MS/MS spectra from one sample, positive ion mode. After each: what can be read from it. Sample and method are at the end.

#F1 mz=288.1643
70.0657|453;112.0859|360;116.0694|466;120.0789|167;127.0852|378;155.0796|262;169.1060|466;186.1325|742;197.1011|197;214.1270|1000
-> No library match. Formula: undetermined. Losses from the precursor: C3H9NO2 to 197.1011. Low-mass fragments fit 70.0657 C4H8N+. Possible markers: 70.0657 (proline immonium). RT 3.2 min.

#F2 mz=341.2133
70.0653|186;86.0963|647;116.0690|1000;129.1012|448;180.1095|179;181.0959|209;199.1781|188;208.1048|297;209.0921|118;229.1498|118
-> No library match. Formula: undetermined. Low-mass fragments fit 86.0963 C5H12N+, 70.0653 C4H8N+. Possible markers: 86.0963 (leucine or isoleucine immonium), 70.0653 (proline immonium). RT 3.3 min.

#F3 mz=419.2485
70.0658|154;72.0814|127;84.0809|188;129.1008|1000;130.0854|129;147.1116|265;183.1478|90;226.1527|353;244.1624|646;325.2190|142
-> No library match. Formula: undetermined. Low-mass fragments fit 84.0809 C5H10N+, 72.0814 C4H10N+, 70.0658 C4H8N+. Possible markers: 84.0809 (lysine or pipecolate immonium), 70.0658 (proline immonium). RT 3.1 min.

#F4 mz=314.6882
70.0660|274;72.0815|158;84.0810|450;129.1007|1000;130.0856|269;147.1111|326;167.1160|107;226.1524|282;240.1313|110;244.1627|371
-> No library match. Formula: undetermined. Low-mass fragments fit 84.0810 C5H10N+, 72.0815 C4H10N+, 70.0660 C4H8N+. Possible markers: 84.0810 (lysine or pipecolate immonium), 70.0660 (proline immonium). RT 3.1 min.

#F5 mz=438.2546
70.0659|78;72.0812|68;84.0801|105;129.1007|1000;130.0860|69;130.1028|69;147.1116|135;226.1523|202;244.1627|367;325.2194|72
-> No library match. Formula: undetermined. Low-mass fragments fit 84.0801 C5H10N+, 72.0812 C4H10N+, 70.0659 C4H8N+. RT 3.2 min.

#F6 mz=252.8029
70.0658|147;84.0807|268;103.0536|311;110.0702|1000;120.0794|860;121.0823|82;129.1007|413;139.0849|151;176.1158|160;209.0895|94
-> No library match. Formula: undetermined. RT 3.2 min.

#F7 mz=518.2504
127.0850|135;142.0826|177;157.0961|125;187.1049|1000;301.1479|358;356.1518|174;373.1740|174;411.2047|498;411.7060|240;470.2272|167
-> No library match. Formula: undetermined. RT 3.5 min.

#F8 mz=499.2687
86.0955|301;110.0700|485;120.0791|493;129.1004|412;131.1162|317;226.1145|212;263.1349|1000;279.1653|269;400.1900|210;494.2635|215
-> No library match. Formula: undetermined. Low-mass fragments fit 86.0955 C5H12N+. Possible markers: 86.0955 (leucine or isoleucine immonium). RT 3.5 min.

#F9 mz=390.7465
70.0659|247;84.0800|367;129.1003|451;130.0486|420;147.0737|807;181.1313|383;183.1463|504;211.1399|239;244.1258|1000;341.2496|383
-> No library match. Formula: undetermined. Low-mass fragments fit 84.0800 C5H10N+, 70.0659 C4H8N+. Possible markers: 84.0800 (lysine or pipecolate immonium), 70.0659 (proline immonium). RT 3.4 min.

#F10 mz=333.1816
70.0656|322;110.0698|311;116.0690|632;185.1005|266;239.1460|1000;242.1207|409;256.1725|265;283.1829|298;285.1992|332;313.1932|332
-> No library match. Formula: undetermined. Low-mass fragments fit 70.0656 C4H8N+. Possible markers: 70.0656 (proline immonium). RT 3.5 min.

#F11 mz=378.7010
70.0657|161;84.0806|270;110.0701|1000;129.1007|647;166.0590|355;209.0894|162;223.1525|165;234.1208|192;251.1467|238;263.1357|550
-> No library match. Formula: undetermined. Low-mass fragments fit 84.0806 C5H10N+, 70.0657 C4H8N+. Possible markers: 84.0806 (lysine or pipecolate immonium), 70.0657 (proline immonium). RT 3.2 min.

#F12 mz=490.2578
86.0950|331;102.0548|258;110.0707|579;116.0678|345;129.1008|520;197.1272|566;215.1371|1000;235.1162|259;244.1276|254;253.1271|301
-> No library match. Formula: undetermined. Low-mass fragments fit 110.0707 C5H8N3+, 102.0548 C4H8NO2+. Possible markers: 110.0707 (histidine immonium). RT 3.1 min.

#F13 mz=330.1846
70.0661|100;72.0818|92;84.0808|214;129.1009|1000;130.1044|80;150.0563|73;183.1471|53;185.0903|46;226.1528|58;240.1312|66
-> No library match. Formula: undetermined. Low-mass fragments fit 84.0808 C5H10N+, 72.0818 C4H10N+, 70.0661 C4H8N+. Possible markers: 84.0808 (lysine or pipecolate immonium). RT 3.1 min.

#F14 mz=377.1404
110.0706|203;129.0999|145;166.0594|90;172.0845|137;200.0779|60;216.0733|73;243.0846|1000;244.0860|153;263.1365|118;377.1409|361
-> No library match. Formula: undetermined. Low-mass fragments fit 110.0706 C5H8N3+. Possible markers: 110.0706 (histidine immonium). RT 3.3 min.

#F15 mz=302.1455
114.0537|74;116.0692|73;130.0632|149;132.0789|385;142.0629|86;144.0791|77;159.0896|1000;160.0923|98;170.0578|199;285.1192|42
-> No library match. Tentative formulas, best first: C10H24NO9+ (score 0.31, explains 68%). RT 3.3 min.

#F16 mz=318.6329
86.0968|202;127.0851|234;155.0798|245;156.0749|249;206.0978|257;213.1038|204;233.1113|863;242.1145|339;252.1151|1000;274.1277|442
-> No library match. Formula: undetermined. Low-mass fragments fit 86.0968 C5H12N+. Possible markers: 86.0968 (leucine or isoleucine immonium). RT 3.1 min.

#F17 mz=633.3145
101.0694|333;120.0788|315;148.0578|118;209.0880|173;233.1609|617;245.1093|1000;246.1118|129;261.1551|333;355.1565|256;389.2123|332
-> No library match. Formula: undetermined. RT 3.5 min.

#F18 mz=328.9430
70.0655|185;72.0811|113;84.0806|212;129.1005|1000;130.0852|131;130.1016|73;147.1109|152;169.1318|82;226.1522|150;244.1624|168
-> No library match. Formula: undetermined. Low-mass fragments fit 84.0806 C5H10N+, 72.0811 C4H10N+, 70.0655 C4H8N+. Possible markers: 84.0806 (lysine or pipecolate immonium), 70.0655 (proline immonium). RT 3.2 min.

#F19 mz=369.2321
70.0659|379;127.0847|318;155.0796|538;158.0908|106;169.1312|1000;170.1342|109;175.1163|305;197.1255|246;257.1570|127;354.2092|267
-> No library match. Formula: undetermined. Low-mass fragments fit 70.0659 C4H8N+. Possible markers: 70.0659 (proline immonium). RT 3.4 min.

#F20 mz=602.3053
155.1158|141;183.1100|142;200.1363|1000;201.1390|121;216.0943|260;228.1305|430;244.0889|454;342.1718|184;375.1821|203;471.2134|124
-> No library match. Tentative formulas, best first: C29H45N3NaO9+ (score 0.09, explains 100%). RT 3.4 min.

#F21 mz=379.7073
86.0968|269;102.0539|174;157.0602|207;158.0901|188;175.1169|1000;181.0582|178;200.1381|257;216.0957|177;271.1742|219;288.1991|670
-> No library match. Formula: undetermined. Low-mass fragments fit 157.0602 C6H9N2O3+, 102.0539 C4H8NO2+, 86.0968 C5H12N+. Possible markers: 86.0968 (leucine or isoleucine immonium). RT 3.0 min.

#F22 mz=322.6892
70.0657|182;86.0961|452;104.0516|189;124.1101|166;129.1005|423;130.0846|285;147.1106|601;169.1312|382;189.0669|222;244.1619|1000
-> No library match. Formula: undetermined. Low-mass fragments fit 86.0961 C5H12N+, 70.0657 C4H8N+. Possible markers: 86.0961 (leucine or isoleucine immonium), 70.0657 (proline immonium). RT 3.3 min.

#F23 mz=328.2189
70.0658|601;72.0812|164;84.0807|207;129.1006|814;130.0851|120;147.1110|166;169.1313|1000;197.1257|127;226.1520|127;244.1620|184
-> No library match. Formula: undetermined. Low-mass fragments fit 84.0807 C5H10N+, 72.0812 C4H10N+, 70.0658 C4H8N+. Possible markers: 84.0807 (lysine or pipecolate immonium), 70.0658 (proline immonium). RT 3.2 min.

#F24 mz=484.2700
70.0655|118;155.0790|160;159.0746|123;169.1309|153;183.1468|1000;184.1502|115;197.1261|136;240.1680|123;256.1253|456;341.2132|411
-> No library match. Formula: undetermined. Low-mass fragments fit 70.0655 C4H8N+. RT 3.4 min.

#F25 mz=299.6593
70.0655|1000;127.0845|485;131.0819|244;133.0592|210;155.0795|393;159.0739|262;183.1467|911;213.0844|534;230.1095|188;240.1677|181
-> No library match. Formula: undetermined. Low-mass fragments fit 70.0655 C4H8N+. Possible markers: 70.0655 (proline immonium). RT 3.1 min.

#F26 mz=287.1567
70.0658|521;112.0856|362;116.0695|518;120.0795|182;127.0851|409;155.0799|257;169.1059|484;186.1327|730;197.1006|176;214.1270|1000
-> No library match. Formula: undetermined. Low-mass fragments fit 70.0658 C4H8N+. Possible markers: 70.0658 (proline immonium). RT 3.3 min.

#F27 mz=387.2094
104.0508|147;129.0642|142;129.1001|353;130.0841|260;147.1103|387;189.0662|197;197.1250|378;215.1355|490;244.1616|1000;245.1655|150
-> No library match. Formula: undetermined. RT 3.4 min.

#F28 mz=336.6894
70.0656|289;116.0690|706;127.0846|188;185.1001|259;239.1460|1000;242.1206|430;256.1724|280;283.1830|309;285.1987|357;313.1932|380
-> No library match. Formula: undetermined. Low-mass fragments fit 70.0656 C4H8N+. Possible markers: 70.0656 (proline immonium). RT 3.5 min.

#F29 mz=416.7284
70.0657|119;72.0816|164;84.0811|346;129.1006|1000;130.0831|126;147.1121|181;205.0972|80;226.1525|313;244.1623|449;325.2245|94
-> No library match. Formula: undetermined. Low-mass fragments fit 147.1121 C6H15N2O2+, 84.0811 C5H10N+, 72.0816 C4H10N+, 70.0657 C4H8N+. Possible markers: 84.0811 (lysine or pipecolate immonium). RT 3.1 min.

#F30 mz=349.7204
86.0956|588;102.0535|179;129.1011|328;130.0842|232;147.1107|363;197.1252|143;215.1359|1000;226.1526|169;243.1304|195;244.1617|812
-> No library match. Formula: undetermined. Low-mass fragments fit 86.0956 C5H12N+. Possible markers: 86.0956 (leucine or isoleucine immonium). RT 3.5 min.

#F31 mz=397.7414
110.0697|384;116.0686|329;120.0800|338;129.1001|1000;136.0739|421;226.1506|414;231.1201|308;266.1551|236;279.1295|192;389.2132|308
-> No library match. Formula: undetermined. Low-mass fragments fit 120.0800 C8H10N+. Possible markers: 120.0800 (phenylalanine immonium). RT 3.4 min.

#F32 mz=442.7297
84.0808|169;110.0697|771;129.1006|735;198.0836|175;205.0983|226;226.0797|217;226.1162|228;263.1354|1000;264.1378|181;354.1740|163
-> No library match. Formula: undetermined. Low-mass fragments fit 84.0808 C5H10N+. Possible markers: 84.0808 (lysine or pipecolate immonium). RT 3.2 min.

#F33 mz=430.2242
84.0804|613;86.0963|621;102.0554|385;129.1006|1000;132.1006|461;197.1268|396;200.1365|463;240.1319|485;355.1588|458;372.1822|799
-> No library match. Formula: undetermined. Low-mass fragments fit 102.0554 C4H8NO2+, 86.0963 C5H12N+, 84.0804 C5H10N+. Possible markers: 86.0963 (leucine or isoleucine immonium), 84.0804 (lysine or pipecolate immonium). RT 3.2 min.

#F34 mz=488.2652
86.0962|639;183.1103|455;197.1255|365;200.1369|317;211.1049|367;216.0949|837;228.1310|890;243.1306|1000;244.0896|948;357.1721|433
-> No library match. Formula: undetermined. Low-mass fragments fit 86.0962 C5H12N+. Possible markers: 86.0962 (leucine or isoleucine immonium). RT 3.2 min.

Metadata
Source given for the study: food metagenome
Acquired on: maXis
Sample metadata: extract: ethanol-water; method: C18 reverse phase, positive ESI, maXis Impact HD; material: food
Dataset: GFOP - Food - Plate1-26;28
Keywords: Food, Global FoodOmics, GFOP, Beverage
MassIVE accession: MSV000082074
